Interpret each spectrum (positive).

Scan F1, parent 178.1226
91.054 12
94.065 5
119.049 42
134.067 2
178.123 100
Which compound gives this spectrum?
Fragments with one fitting formula: 94.065 C6H8N+, 91.054 C7H7+. tR 480 s.

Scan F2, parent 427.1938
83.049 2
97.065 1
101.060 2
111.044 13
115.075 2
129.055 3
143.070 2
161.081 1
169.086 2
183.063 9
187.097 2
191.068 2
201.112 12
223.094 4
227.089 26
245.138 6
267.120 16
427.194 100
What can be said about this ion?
Fragments with one fitting formula: 143.070 C7H11O3+, 129.055 C6H9O3+, 115.075 C6H11O2+, 111.044 C6H7O2+, 101.060 C5H9O2+, 83.049 C5H7O+. tR 487 s.

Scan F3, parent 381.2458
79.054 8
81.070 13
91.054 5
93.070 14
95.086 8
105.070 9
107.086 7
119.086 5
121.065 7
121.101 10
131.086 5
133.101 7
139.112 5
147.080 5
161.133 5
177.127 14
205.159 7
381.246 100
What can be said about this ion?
Fragments with one fitting formula: 161.133 C12H17+, 139.112 C9H15O+, 133.101 C10H13+, 131.086 C10H11+, 121.101 C9H13+, 121.065 C8H9O+, 119.086 C9H11+, 107.086 C8H11+, 105.070 C8H9+, 95.086 C7H11+, 93.070 C7H9+, 91.054 C7H7+, 81.070 C6H9+, 79.054 C6H7+. tR 489 s.

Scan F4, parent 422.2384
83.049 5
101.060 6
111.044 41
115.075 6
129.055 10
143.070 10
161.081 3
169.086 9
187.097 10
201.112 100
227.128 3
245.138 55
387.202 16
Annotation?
Fragments with one fitting formula: 143.070 C7H11O3+, 129.055 C6H9O3+, 115.075 C6H11O2+, 111.044 C6H7O2+, 101.060 C5H9O2+. tR 489 s.

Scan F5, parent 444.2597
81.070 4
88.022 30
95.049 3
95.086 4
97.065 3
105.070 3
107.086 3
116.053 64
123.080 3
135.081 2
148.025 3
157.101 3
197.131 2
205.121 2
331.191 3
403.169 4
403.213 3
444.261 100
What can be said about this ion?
Fragments with one fitting formula: 95.086 C7H11+, 81.070 C6H9+. tR 492 s.

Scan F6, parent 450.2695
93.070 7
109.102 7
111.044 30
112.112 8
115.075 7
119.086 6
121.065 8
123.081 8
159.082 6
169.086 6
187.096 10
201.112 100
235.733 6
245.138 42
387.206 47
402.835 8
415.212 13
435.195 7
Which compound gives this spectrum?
Fragments with one fitting formula: 123.081 C8H11O+, 121.065 C8H9O+, 119.086 C9H11+, 115.075 C6H11O2+, 112.112 C7H14N+, 111.044 C6H7O2+, 109.102 C8H13+, 93.070 C7H9+. tR 495 s.

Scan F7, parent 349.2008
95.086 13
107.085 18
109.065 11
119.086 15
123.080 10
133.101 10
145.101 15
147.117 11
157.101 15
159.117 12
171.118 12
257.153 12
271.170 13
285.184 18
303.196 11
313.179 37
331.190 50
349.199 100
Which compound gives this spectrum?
Fragments with one fitting formula: 159.117 C12H15+, 157.101 C12H13+, 147.117 C11H15+, 145.101 C11H13+, 133.101 C10H13+, 123.080 C8H11O+, 119.086 C9H11+, 109.065 C7H9O+, 107.085 C8H11+, 95.086 C7H11+. tR 505 s.

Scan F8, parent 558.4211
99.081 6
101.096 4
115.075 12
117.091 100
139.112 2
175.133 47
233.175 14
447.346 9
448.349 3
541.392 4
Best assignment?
Fragments with one fitting formula: 117.091 C6H13O2+, 115.075 C6H11O2+, 99.081 C6H11O+. tR 506 s.

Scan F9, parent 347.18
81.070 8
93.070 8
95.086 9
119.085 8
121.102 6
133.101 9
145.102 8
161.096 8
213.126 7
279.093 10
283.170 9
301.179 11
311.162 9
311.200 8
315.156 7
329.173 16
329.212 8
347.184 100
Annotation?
Fragments with one fitting formula: 145.102 C11H13+, 133.101 C10H13+, 121.102 C9H13+, 119.085 C9H11+, 95.086 C7H11+, 93.070 C7H9+, 81.070 C6H9+. tR 507 s.

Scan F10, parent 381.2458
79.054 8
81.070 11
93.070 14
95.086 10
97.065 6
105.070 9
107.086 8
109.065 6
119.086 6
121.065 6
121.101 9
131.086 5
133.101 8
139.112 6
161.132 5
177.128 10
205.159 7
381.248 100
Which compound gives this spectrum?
Fragments with one fitting formula: 161.132 C12H17+, 139.112 C9H15O+, 133.101 C10H13+, 131.086 C10H11+, 121.101 C9H13+, 121.065 C8H9O+, 119.086 C9H11+, 109.065 C7H9O+, 107.086 C8H11+, 105.070 C8H9+, 97.065 C6H9O+, 95.086 C7H11+, 93.070 C7H9+, 81.070 C6H9+, 79.054 C6H7+. tR 509 s.

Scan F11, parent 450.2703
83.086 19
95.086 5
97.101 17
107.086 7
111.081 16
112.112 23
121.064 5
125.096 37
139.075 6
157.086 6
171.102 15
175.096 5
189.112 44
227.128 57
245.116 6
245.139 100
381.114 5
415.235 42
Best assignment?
Fragments with one fitting formula: 171.102 C9H15O3+, 157.086 C8H13O3+, 125.096 C8H13O+, 112.112 C7H14N+, 111.081 C7H11O+, 107.086 C8H11+, 97.101 C7H13+, 83.086 C6H11+. tR 523 s.

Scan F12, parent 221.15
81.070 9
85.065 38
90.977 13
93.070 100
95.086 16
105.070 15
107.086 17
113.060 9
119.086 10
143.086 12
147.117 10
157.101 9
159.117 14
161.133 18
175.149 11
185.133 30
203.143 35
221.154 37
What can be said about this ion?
Fragments with one fitting formula: 113.060 C6H9O2+, 95.086 C7H11+, 85.065 C5H9O+, 81.070 C6H9+. tR 527 s.

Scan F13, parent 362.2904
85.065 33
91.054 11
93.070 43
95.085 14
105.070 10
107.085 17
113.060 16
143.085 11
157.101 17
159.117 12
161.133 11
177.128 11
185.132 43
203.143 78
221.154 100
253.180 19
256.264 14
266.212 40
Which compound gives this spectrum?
Fragments with one fitting formula: 161.133 C12H17+, 159.117 C12H15+, 157.101 C12H13+, 143.085 C11H11+, 113.060 C6H9O2+, 107.085 C8H11+, 105.070 C8H9+, 95.085 C7H11+, 93.070 C7H9+, 91.054 C7H7+, 85.065 C5H9O+. tR 528 s.

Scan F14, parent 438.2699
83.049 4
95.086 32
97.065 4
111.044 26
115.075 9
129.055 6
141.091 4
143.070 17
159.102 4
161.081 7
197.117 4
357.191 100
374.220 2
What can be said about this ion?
Fragments with one fitting formula: 143.070 C7H11O3+, 129.055 C6H9O3+, 115.075 C6H11O2+, 111.044 C6H7O2+, 95.086 C7H11+. tR 535 s.

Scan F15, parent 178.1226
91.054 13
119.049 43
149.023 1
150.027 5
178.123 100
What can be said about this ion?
Fragments with one fitting formula: 91.054 C7H7+. tR 547 s.

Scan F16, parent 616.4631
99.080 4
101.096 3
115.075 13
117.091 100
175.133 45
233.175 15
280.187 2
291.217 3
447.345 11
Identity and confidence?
Fragments with one fitting formula: 117.091 C6H13O2+, 115.075 C6H11O2+. tR 548 s.

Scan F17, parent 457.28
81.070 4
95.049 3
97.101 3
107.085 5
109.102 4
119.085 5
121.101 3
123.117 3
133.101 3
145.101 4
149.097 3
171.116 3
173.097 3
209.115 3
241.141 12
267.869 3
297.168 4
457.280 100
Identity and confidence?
Fragments with one fitting formula: 171.116 C13H15+, 145.101 C11H13+, 133.101 C10H13+, 123.117 C9H15+, 121.101 C9H13+, 119.085 C9H11+, 109.102 C8H13+, 107.085 C8H11+, 97.101 C7H13+, 95.049 C6H7O+, 81.070 C6H9+. tR 552 s.

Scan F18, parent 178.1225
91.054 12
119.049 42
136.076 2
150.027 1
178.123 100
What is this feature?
Fragments with one fitting formula: 136.076 C8H10NO+, 91.054 C7H7+. tR 587 s.

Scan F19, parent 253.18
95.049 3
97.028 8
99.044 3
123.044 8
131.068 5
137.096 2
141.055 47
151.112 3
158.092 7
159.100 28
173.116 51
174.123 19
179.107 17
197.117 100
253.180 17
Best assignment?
Fragments with one fitting formula: 174.123 C7H16N3O2+, 141.055 C7H9O3+, 123.044 C7H7O2+, 97.028 C5H5O2+. tR 595 s.

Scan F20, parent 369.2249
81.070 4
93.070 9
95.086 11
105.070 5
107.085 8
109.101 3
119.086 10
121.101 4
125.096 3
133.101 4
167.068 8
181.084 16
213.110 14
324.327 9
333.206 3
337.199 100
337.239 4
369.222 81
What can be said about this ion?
Fragments with one fitting formula: 119.086 C9H11+, 107.085 C8H11+, 95.086 C7H11+, 93.070 C7H9+. tR 599 s.

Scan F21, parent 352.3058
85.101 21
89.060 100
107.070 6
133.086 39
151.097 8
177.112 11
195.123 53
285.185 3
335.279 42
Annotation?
Fragments with one fitting formula: 151.097 C6H15O4+, 133.086 C6H13O3+, 107.070 C4H11O3+, 89.060 C4H9O2+, 85.101 C6H13+. tR 622 s.

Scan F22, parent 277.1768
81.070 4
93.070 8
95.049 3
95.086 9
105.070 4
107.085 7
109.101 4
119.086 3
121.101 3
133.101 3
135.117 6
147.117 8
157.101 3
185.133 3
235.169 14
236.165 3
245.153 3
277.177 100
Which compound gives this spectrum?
Fragments with one fitting formula: 135.117 C10H15+, 121.101 C9H13+, 109.101 C8H13+, 107.085 C8H11+, 95.086 C7H11+, 95.049 C6H7O+, 93.070 C7H9+, 81.070 C6H9+. tR 630 s.

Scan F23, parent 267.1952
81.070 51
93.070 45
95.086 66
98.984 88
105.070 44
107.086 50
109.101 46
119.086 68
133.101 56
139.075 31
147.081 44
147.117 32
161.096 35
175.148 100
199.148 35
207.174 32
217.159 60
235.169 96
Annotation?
Fragments with one fitting formula: 147.117 C11H15+, 133.101 C10H13+, 119.086 C9H11+, 109.101 C8H13+, 107.086 C8H11+, 105.070 C8H9+, 95.086 C7H11+, 93.070 C7H9+, 81.070 C6H9+. tR 631 s.

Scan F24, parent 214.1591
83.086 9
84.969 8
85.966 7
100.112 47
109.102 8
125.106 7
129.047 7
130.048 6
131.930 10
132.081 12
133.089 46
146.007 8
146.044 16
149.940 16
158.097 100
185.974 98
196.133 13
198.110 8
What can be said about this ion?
Fragments with one fitting formula: 158.097 C11H12N+, 132.081 C9H10N+, 83.086 C6H11+. tR 632 s.

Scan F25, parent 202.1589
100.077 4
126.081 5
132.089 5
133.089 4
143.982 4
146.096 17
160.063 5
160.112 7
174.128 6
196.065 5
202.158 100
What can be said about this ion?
Fragments with one fitting formula: 174.128 C12H16N+, 160.112 C11H14N+, 146.096 C10H12N+. tR 634 s.

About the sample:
Source given for the study: environmental samples
Acquired on: Q Exactive
Preparation in this study: Seawater dissolved organic matter extracted by solid phase extraction on PPL cartridges; analysed by LC-MS/MS on a Q Exactive.
Setting: coral reef
Material: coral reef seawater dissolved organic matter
Extract: PPL solid phase extraction
Project: Coral Reef DOM - HRAMP
Keywords: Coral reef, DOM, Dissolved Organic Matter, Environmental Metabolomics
